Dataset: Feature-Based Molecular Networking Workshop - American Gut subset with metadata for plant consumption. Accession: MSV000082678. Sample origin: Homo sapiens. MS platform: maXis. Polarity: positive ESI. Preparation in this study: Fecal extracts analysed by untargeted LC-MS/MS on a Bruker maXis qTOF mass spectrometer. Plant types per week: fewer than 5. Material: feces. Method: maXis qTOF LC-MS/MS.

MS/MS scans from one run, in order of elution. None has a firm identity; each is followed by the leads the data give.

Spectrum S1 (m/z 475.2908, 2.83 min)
• 86.098 ... 13 "C5H12N+"
• 89.061 ... 27
• 103.039 ... 5 "C4H7O3+"
• 120.082 ... 25 "C8H10N+"
• 133.064 ... 5
• 133.085 ... 22
• 142.065 ... 5 "C10H8N+"
• 144.081 ... 8
• 155.086 ... 5 "C12H11+"
• 157.084 ... 5
• 159.093 ... 6 "C10H11N2+"
• 166.088 ... 8 "C9H12NO2+"
• 174.190 ... 5
• 211.143 ... 5
• 219.150 ... 14 "C13H19N2O+"
• 229.156 ... 100 "C11H21N2O3+"
• 230.162 ... 19
• 231.165 ... 5
• 245.186 ... 7
• 247.147 ... 11
• 472.240 ... 8
• 473.247 ... 6
Annotation: C25H39N4O5+; most likely C25H38N4O5 as [M+H]+. No structure assigned. This scan alone may not settle the call. Estimated probability 0.76.
Structure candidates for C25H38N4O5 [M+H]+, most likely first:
  0.07 CCC(C)C(NC(=O)C1CCCN1C(=O)C(Cc1ccccc1)NC(=O)C(N)C(C)C)C(=O)O (in silico)
  0.03 CCC(C)C(NC(=O)C1CCCN1C(=O)C(NC(=O)C(N)Cc1ccccc1)C(C)C)C(=O)O (in silico)
  0.90 something else

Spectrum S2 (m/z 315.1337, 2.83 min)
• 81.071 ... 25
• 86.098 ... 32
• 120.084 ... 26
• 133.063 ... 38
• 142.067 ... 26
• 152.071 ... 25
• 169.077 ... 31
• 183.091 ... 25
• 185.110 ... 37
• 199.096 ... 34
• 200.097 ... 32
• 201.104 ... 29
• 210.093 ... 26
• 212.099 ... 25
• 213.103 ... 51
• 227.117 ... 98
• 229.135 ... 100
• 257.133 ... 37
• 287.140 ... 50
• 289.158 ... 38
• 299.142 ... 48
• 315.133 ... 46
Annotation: Ion formula probably C17H19N2O4+. This spectrum alone may not be enough to confirm it.

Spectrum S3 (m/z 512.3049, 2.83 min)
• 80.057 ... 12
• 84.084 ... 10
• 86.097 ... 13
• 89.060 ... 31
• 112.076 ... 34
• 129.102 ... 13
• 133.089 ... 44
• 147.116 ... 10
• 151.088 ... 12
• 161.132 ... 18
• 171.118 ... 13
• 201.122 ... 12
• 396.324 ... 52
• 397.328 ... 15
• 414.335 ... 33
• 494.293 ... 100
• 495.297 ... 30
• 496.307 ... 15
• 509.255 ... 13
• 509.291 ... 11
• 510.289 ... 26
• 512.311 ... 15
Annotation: Ion formula probably C27H46NO6S+.

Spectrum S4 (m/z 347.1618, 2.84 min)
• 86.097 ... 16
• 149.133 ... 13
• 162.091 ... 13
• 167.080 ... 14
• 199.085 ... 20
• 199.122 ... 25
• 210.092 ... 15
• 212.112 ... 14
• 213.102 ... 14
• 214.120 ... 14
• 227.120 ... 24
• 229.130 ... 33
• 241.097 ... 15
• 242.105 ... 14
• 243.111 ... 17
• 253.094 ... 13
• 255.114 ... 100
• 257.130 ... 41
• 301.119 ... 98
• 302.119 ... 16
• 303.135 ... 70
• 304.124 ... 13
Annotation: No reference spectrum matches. Tentative formulas, best first: C18H23N2O5+ (83% of fragment height). Fragments with one fitting formula: 149.133 C11H17+, 86.097 C5H12N+.

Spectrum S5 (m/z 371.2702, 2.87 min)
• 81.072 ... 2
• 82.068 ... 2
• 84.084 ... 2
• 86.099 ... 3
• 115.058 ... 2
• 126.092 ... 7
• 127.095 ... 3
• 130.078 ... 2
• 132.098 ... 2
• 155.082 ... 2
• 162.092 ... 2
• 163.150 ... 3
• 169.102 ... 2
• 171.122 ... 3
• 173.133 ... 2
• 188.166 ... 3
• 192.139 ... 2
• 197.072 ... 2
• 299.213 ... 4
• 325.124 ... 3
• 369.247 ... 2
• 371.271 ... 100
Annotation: Ion formula probably C23H35N2O2+. This ion alone may not settle the call.

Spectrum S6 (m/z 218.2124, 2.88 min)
• 88.076 ... 5 "C4H10NO+ loss of C8H18O"
• 93.062 ... 1
• 101.080 ... 1
• 106.086 ... 2 "C4H12NO2+ loss of C8H16"
• 130.041 ... 1
• 144.088 ... 1
• 156.176 ... 35 "C10H22N+ loss of C2H6O2"
• 157.102 ... 1
• 157.173 ... 1
• 168.056 ... 3
• 170.100 ... 1
• 171.086 ... 2
• 173.082 ... 2
• 185.036 ... 2
• 189.171 ... 1
• 194.056 ... 1
• 198.191 ... 4
• 199.187 ... 10
• 200.105 ... 1
• 200.201 ... 4
• 216.195 ... 2
• 218.212 ... 100 "C12H28NO2+ (precursor)"
Annotation: Ion formula probably C12H28NO2+. Estimated probability 0.61.
Structure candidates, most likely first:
  0.11 2-(10-aminodecoxy)ethanol, NCCCCCCCCCCOCCO as [M+H]+
  0.04 Dodecanoic acid, CCCCCCCCCCCC(=O)O as [M+NH4]+
  0.03 3-(nonylamino)propane-1,2-diol, CCCCCCCCCNCC(O)CO as [M+H]+
  0.82 something else

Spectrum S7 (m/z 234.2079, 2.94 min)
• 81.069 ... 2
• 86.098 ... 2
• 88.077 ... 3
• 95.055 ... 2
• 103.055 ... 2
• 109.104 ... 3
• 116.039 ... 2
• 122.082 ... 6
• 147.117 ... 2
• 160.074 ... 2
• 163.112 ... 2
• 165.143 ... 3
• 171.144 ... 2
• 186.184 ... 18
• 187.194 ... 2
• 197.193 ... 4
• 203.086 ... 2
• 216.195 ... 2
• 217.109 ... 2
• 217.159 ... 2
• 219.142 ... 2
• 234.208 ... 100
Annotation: Ion formula probably C12H28NO3+. This spectrum alone may not be enough to confirm it.

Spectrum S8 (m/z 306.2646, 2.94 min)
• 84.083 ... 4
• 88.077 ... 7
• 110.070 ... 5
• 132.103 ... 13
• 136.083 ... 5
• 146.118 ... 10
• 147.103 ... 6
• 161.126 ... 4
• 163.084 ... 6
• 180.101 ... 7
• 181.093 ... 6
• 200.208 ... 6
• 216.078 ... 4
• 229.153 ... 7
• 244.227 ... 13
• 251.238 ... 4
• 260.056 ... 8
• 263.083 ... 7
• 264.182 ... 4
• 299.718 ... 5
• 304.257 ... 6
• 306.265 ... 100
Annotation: Ion formula probably C16H36NO4+.

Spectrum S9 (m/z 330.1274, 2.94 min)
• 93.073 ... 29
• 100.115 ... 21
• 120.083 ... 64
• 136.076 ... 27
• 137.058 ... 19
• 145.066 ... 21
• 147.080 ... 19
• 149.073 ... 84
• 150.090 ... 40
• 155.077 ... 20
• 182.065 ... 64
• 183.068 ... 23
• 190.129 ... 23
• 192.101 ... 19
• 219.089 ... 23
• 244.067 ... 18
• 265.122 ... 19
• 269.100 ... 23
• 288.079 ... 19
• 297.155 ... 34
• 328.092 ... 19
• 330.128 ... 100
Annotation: Ion formula C17H20N3O2S+; adduct and structure open.

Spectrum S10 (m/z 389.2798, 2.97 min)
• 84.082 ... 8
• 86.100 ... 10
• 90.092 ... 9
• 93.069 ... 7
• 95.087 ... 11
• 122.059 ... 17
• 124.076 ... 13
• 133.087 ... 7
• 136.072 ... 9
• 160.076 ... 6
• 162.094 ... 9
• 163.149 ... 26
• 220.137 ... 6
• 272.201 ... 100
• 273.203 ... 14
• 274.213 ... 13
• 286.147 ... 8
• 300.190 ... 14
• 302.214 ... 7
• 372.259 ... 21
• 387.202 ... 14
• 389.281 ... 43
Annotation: Ion formula probably C23H37N2O3+.

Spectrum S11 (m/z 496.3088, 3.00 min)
• 86.098 ... 5 "C5H12N+"
• 102.069 ... 5
• 109.102 ... 4 "C8H13+"
• 119.084 ... 4
• 120.082 ... 8 "C8H10N+"
• 126.131 ... 4
• 133.085 ... 6
• 147.116 ... 8
• 159.119 ... 4 "C12H15+"
• 161.133 ... 30 "C12H17+"
• 173.132 ... 5
• 175.052 ... 3
• 255.217 ... 11 "C16H31S+"
• 380.330 ... 14
• 381.318 ... 3
• 398.340 ... 38
• 399.343 ... 5
• 416.353 ... 12 "C27H46NO2+ loss of SO3"
• 417.350 ... 5
• 475.369 ... 6
• 494.289 ... 5
• 496.311 ... 100 "C27H46NO5S+ (precursor)"
Annotation: Ion formula probably C27H46NO5S+. Likely class: Steroids and steroid derivatives. Estimated probability 0.83.
Structure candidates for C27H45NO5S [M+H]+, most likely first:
  0.11 CC1CCC2(NC1)OC1CC3C4CCC5CC(OS(=O)(=O)O)CCC5(C)C4CCC3(C)C1C2C (in silico)
  0.07 CC(C)CCCC(C)C1CCC2C3CC(=NO)C4=CC(OS(=O)(=O)O)CCC4(C)C3CCC12C
  0.82 something else

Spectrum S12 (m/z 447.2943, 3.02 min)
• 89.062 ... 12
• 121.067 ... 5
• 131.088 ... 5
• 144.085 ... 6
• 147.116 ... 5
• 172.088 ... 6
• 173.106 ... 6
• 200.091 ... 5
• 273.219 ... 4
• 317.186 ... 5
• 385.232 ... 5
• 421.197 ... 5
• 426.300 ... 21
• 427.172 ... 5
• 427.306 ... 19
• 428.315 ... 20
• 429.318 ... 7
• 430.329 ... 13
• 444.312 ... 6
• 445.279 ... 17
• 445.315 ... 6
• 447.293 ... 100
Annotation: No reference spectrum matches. No confident formula. Fragments with one fitting formula: 172.088 C10H10N3+.

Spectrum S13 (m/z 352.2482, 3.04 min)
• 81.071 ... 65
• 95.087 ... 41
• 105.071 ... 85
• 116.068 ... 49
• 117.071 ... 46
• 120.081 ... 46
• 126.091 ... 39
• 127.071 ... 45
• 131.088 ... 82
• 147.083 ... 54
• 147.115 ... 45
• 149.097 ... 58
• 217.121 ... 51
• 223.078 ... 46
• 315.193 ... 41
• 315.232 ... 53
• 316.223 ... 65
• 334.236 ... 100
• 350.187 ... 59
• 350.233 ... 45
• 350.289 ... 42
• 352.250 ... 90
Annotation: Ion formula probably C20H34NO4+.

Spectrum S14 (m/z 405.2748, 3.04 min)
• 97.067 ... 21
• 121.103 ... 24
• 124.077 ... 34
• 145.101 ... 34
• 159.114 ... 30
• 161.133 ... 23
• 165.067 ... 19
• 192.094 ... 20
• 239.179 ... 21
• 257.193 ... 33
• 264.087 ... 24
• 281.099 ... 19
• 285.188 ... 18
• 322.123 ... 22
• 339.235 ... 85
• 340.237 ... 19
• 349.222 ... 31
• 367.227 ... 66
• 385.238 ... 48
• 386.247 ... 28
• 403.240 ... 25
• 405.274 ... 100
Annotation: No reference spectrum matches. No confident formula. Fragments with one fitting formula: 161.133 C12H17+, 124.077 C7H10NO+, 121.103 C9H13+.

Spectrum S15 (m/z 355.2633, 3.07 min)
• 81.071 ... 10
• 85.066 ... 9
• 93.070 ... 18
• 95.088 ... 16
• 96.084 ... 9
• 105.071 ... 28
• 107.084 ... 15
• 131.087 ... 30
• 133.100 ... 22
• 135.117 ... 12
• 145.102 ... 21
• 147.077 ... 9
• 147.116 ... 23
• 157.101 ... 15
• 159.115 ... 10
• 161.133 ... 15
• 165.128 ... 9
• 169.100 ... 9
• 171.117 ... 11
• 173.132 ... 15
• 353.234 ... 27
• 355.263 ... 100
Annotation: Ion formula probably C24H35O2+.

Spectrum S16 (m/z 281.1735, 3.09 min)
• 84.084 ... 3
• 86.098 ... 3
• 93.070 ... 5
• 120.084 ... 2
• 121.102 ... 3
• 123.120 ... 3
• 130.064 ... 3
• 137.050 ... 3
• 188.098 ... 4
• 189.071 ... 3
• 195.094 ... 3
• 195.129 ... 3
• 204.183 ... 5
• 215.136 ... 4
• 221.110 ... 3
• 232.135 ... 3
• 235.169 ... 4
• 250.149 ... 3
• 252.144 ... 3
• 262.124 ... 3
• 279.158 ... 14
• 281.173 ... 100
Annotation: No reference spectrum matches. No confident formula. Precursor loses CH2O2 to 235.169. Fragments with one fitting formula: 121.102 C9H13+, 93.070 C7H9+, 86.098 C5H12N+.

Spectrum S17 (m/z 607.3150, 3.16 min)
• 89.060 ... 19
• 102.071 ... 7
• 124.080 ... 8
• 133.086 ... 10
• 148.076 ... 30
• 166.089 ... 27
• 177.112 ... 14
• 180.105 ... 38
• 213.139 ... 7 "C14H17N2+"
• 227.117 ... 7
• 257.129 ... 10 "C15H17N2O2+"
• 259.143 ... 7
• 273.160 ... 16 "C16H21N2O2+"
• 291.170 ... 31
• 301.156 ... 100 "C17H21N2O3+"
• 302.160 ... 17
• 303.132 ... 7 "C11H19N4O6+"
• 303.168 ... 22 "C12H23N4O5+"
• 305.152 ... 9 "C16H21N2O4+"
• 306.182 ... 11 "C16H24N3O3+"
• 482.229 ... 7 "C26H32N3O6+ loss of C7H11NO"
• 607.312 ... 16 "C33H43N4O7+ (precursor)"
Annotation: Ion formula probably C33H43N4O7+. Likely class: Tetrapyrroles and derivatives. Estimated probability 0.80.
Structure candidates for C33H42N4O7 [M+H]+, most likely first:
  0.19 CCC1=C(C)C(Cc2[nH]c(CC34NC(C=C5NC(=O)C(C)C5CC)=C(C)C3(CCC(=O)O)O4)c(CCC(=O)O)c2C)=NC1=O
  0.10 CCC1=C(C)C(Cc2[nH]c(CC3=C(CCC(=O)O)C(=CO)C(C=C4NC(=O)C(C)C4CC)N3)c(CCC(=O)O)c2C)=NC1=O
  0.07 C=CC1=C(C)C(Cc2[nH]c(Cc3[nH]c(C=C4NC(=O)C(C)C4CC)c(C)c3CC(O)C(=O)O)c(CCC(=O)O)c2C)NC1=O
  0.64 something else

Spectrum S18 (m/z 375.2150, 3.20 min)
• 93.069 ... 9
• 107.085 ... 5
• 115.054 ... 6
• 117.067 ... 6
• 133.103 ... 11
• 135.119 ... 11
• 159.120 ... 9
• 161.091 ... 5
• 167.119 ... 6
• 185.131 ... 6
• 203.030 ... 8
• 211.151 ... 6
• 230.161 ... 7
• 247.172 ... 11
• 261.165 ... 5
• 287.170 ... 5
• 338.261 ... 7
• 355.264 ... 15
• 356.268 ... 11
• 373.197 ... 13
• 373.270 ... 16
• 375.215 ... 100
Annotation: Ion formula probably C20H32NaO5+.

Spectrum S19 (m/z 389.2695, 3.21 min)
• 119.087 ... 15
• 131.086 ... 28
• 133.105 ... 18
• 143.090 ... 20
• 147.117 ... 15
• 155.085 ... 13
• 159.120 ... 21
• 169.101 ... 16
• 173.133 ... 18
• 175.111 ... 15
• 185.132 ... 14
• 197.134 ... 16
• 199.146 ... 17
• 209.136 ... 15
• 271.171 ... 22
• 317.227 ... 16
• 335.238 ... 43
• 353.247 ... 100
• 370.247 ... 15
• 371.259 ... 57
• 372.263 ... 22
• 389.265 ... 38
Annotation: Ion formula C24H37O4+; adduct and structure open.

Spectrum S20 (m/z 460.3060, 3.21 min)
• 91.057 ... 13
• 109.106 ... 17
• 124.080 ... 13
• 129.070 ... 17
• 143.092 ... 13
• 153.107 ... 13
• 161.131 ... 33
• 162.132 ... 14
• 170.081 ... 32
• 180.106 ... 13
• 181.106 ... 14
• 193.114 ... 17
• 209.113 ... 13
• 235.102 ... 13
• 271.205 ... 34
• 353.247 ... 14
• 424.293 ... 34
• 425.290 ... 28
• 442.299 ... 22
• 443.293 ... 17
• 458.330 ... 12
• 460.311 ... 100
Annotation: Ion formula probably C27H42NO5+.

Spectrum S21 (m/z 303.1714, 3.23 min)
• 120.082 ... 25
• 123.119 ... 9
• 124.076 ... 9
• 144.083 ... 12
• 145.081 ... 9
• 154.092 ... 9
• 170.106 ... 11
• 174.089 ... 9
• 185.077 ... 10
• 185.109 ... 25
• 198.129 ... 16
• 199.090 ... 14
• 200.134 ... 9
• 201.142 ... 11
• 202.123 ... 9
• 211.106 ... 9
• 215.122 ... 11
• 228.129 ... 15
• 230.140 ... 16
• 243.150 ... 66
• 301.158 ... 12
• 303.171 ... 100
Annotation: C17H23N2O3+; most likely C17H22N2O3 as [M+H]+. No structure assigned.

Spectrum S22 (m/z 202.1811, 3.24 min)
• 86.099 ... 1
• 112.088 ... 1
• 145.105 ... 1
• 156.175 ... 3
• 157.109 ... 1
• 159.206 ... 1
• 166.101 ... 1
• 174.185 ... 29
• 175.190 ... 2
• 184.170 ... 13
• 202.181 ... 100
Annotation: Ion formula C11H24NO2+; adduct and structure open. This scan alone may not settle the call.
